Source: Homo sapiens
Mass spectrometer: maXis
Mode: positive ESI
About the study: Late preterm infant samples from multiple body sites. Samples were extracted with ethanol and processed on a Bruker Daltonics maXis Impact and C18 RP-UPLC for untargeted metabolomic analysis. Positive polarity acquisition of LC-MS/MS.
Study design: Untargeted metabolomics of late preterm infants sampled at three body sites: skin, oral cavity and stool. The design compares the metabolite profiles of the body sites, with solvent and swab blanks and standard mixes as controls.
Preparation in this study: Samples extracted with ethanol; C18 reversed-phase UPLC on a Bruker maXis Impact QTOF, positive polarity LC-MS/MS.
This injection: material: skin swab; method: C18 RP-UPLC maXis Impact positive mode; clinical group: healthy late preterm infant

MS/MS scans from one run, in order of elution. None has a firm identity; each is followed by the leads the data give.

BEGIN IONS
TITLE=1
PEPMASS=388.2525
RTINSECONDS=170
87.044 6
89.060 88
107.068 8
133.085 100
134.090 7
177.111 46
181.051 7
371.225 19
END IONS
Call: Likely Octaethylene glycol, OCCOCCOCCOCCOCCOCCOCCOCCO (C16H34O9, [M+NH4]+). Class: Organooxygen compounds.
Chance of each structure for C16H34O9 [M+NH4]+: Octaethylene glycol, OCCOCCOCCOCCOCCOCCOCCOCCO (0.89); something else (0.11)
Peak assignments: 87.044 C4H7O2+; 89.060 C4H9O2+ from *CCOCCO; 133.085 C6H13O3+ from *CCOCCOCCO; 177.111 C8H17O4+ from *CCOCCOCCOCCO; 181.051 C9H9O4+; 371.225 C16H35O9+

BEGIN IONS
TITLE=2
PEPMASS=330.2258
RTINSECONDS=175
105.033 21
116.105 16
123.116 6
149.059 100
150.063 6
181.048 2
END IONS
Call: Best ion formula, uncertain: C17H32NO5+. This scan alone may not settle the call.
Peak assignments: 105.033 C7H5O+; 123.116 C9H15+; 149.059 C9H9O2+

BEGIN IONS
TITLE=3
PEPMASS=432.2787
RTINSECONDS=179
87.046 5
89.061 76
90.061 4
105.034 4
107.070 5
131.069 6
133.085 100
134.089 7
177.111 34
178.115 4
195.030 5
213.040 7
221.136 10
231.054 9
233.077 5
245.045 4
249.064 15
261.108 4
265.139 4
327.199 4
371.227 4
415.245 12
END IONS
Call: Likely Nonaethylene glycol, OCCOCCOCCOCCOCCOCCOCCOCCOCCO (C18H38O10, [M+NH4]+).
Chance of each structure for C18H38O10 [M+NH4]+: Nonaethylene glycol, OCCOCCOCCOCCOCCOCCOCCOCCOCCO (0.83); something else (0.17)
Peak assignments: 87.046 C4H7O2+; 89.061 C4H9O2+ from *CCOCCO; 105.034 C7H5O+; 107.070 C4H11O3+ from *OCCOCCO; 131.069 C6H11O3+; 133.085 C6H13O3+ from *CCOCCOCCO; 177.111 C8H17O4+ from *CCOCCOCCOCCO; 221.136 C10H21O5+ from *CCOCCOCCOCCOCCO; 371.227 C16H35O9+ from *OCCOCCOCCOCCOCCOCCOCCOCCO

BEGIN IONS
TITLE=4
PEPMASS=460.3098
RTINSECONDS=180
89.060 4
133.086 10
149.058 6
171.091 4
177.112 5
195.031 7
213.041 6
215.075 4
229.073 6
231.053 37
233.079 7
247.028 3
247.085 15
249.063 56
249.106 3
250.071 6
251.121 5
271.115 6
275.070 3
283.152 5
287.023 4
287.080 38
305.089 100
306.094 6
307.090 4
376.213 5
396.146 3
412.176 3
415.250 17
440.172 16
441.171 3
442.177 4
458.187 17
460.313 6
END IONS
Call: Best ion formula, uncertain: C20H46NO10+. This scan alone may not settle the call. Some main peaks are unassigned, so the spectrum may be mixed.

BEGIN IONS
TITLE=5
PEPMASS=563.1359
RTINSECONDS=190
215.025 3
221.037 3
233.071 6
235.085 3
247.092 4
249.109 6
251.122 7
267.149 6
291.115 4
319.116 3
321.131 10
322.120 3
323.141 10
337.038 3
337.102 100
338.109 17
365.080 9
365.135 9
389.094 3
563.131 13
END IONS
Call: Ion C24H28NaO14+, likely [M+Na]+ of C24H28O14; structure open. This scan alone may not settle the call.
Chance of each structure for C24H28O14 [M+Na]+: COc1cc(C(=O)OCC2OC(OC(=O)c3cc(OC)c(O)c(OC)c3)C(O)C(O)C2O)cc(OC)c1O (0.31); COc1cc(C(=O)OCC2OC(Oc3c(OC)cc(C(=O)O)cc3OC)C(O)C(O)C2O)cc(OC)c1O (0.28); something else (0.41)
Peak assignments: 249.109 C12H18NaO4+

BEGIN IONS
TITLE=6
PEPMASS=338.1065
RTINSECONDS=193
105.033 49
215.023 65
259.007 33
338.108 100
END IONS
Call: Best ion formula, uncertain: C18H18NaO5+. What was isolated is the M+1 isotope of that ion.

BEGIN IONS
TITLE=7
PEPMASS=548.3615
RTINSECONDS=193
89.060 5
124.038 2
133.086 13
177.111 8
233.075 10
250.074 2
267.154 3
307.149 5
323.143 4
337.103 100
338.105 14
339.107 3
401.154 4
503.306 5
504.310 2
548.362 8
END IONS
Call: Ion formula C24H54NO12+; adduct and structure open. This scan alone may not settle the call. Some main peaks are unassigned, so the spectrum may be mixed.

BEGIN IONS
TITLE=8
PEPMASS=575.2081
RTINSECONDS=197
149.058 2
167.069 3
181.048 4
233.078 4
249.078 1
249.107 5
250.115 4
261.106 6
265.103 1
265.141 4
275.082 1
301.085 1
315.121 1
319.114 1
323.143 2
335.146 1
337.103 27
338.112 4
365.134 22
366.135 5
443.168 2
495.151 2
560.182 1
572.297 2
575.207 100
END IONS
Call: [M+Na]+ of C27H36O12; probably Lyoniside, COc1cc(C2c3c(cc(OC)c(O)c3OC)CC(CO)C2COC2OCC(O)C(O)C2O)cc(OC)c1O or a near isomer. This scan alone may not settle the call.
Chance of each structure for C27H36O12 [M+Na]+: Lyoniside, COc1cc(C2c3c(cc(OC)c(O)c3OC)CC(CO)C2COC2OCC(O)C(O)C2O)cc(OC)c1O (0.21); COc1cc(C2c3c(cc(OC)c(OC4OCC(O)C(O)C4O)c3OC)CC(CO)C2CO)cc(OC)c1O (0.04); something else (0.75)
Peak assignments: 149.058 C7H10NaO2+; 233.078 C11H14NaO4+; 249.078 C13H13O5+; 249.107 C12H18NaO4+; 319.114 C15H20NaO6+; 323.143 C24H19O+; 337.103 C18H18NaO5+; 365.134 C20H22NaO5+; 443.168 C22H28NaO8+; 575.207 precursor

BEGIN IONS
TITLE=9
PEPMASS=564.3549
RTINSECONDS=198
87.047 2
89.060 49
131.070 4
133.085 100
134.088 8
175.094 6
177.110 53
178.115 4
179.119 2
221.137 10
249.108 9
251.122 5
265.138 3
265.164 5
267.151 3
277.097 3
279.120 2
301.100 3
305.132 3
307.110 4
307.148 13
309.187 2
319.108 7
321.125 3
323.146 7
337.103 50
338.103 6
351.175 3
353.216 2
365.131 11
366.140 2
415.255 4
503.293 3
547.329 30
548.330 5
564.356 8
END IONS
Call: Likely dodecaethylene glycol, OCCOCCOCCOCCOCCOCCOCCOCCOCCOCCOCCOCCO (C24H50O13, [M+NH4]+).
Chance of each structure for C24H50O13 [M+NH4]+: dodecaethylene glycol, OCCOCCOCCOCCOCCOCCOCCOCCOCCOCCOCCOCCO (0.83); something else (0.17)
Peak assignments: 89.060 C4H9O2+ from *CCOCCO; 133.085 C6H13O3+ from *CCOCCOCCO; 221.137 C10H21O5+ from *CCOCCOCCOCCOCCO; 265.164 C12H25O6+ from *CCOCCOCCOCCOCCOCCO; 365.131 C11H25O13+; 547.329 C24H51O13+; 564.356 precursor

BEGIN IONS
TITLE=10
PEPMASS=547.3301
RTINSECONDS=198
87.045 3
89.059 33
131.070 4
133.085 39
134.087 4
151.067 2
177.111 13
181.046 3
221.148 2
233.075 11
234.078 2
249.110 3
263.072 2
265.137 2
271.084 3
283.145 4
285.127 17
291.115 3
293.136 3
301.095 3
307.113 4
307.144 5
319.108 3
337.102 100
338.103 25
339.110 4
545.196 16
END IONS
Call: Likely dodecaethylene glycol, OCCOCCOCCOCCOCCOCCOCCOCCOCCOCCOCCOCCO (C24H50O13, [M+H]+). Class: Organooxygen compounds.
Chance of each structure for C24H50O13 [M+H]+: dodecaethylene glycol, OCCOCCOCCOCCOCCOCCOCCOCCOCCOCCOCCOCCO (0.74); something else (0.26)
Peak assignments: 89.059 C4H9O2+ from *CCOCCO; 133.085 C6H13O3+ from *CCOCCOCCO; 177.111 C8H17O4+ from *CCOCCOCCOCCO; 337.102 C9H21O13+

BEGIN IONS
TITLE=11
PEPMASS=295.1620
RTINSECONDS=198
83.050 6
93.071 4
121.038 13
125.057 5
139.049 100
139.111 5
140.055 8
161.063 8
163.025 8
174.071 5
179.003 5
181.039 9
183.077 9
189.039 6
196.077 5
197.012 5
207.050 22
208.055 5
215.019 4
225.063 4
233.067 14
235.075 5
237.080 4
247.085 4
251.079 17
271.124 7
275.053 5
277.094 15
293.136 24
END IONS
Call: Best ion formula, uncertain: C15H23N2O4+. This scan alone may not settle the call.
Peak assignments: 83.050 C5H7O+; 93.071 C7H9+; 121.038 C6H5N2O+; 125.057 C2H9N2O4+; 139.049 C6H7N2O2+; 139.111 C9H15O+; 183.077 C8H11N2O3+; 196.077 C13H10NO+

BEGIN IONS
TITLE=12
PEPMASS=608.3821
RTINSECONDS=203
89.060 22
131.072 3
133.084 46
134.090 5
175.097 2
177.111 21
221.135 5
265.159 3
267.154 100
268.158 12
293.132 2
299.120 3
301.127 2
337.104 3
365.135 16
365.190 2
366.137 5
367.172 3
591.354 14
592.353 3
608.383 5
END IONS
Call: Ion formula C26H58NO14+; adduct and structure open. Some main peaks are unassigned, so the spectrum may be mixed.

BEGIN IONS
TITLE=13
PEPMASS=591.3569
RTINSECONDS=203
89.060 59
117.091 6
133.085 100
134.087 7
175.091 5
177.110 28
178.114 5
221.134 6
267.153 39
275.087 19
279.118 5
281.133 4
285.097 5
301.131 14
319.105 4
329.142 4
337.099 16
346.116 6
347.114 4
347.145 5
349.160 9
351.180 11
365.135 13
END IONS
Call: Likely HO-PEG13-OH, OCCOCCOCCOCCOCCOCCOCCOCCOCCOCCOCCOCCOCCO (C26H54O14, [M+H]+). Class: Organooxygen compounds.
Chance of each structure for C26H54O14 [M+H]+: HO-PEG13-OH, OCCOCCOCCOCCOCCOCCOCCOCCOCCOCCOCCOCCOCCO (0.76); something else (0.24)
Peak assignments: 89.060 C4H9O2+ from *CCOCCO; 117.091 C6H13O2+; 133.085 C6H13O3+ from *CCOCCOCCO; 221.134 C17H17+; 281.133 C22H17+; 285.097 C13H17O7+; 301.131 C14H21O7+; 329.142 C12H25O10+; 337.099 C9H21O13+

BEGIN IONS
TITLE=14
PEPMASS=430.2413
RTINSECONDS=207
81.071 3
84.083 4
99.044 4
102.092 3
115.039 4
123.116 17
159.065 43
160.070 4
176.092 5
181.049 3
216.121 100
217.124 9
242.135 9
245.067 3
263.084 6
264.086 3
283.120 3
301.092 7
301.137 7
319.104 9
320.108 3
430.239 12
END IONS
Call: Likely COC(=O)CCC(=O)OCCN1C(C)(C)CC(OC(=O)CCC(=O)OC)CC1(C)C (C21H35NO8, [M+H]+). Class: Carboxylic acids and derivatives.
Chance of each structure for C21H35NO8 [M+H]+: COC(=O)CCC(=O)OCCN1C(C)(C)CC(OC(=O)CCC(=O)OC)CC1(C)C (0.77); something else (0.23)
Peak assignments: 99.044 C5H7O2+; 115.039 C5H7O3+ from *C(=O)CCC(=O)OC; 123.116 C9H15+; 159.065 C7H11O4+ from *CCOC(=O)CCC(=O)OC; 176.092 C7H14NO4+; 216.121 C10H18NO4+; 301.092 C13H17O8+

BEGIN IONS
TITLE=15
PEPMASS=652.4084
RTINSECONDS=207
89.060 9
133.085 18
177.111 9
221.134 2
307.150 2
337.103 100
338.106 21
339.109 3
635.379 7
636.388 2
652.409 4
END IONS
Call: Best ion formula, uncertain: C28H62NO15+.

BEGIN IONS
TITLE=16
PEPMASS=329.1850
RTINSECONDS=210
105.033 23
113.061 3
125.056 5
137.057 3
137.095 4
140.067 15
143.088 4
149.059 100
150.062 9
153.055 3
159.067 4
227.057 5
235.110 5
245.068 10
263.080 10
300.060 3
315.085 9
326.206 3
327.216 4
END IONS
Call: Best ion formula, uncertain: C19H25N2O3+.
Peak assignments: 105.033 C7H5O+; 143.088 C11H11+; 149.059 C9H9O2+
